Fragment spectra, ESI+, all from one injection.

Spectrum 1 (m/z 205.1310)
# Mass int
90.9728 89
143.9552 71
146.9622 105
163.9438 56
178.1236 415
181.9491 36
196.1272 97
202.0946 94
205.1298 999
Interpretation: Composition C10H18N2NaO+; not identified further. A better scan would help confirm this. tR 3.1 min.

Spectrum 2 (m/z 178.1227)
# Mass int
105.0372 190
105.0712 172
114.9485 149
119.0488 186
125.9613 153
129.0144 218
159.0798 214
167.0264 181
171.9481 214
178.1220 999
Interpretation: Tentative composition C11H16NO+. Some main peaks are unassigned, so the spectrum may be mixed. tR 3.1 min.

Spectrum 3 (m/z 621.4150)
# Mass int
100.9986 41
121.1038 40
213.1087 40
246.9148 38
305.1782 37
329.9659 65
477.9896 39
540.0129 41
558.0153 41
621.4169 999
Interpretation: Tentative composition C30H62NaO11+. Another ion of the same compound would help confirm this. tR 3.2 min.

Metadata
Instrument: maXis
Run type: blank
Study: AMG 500 09202016
Repository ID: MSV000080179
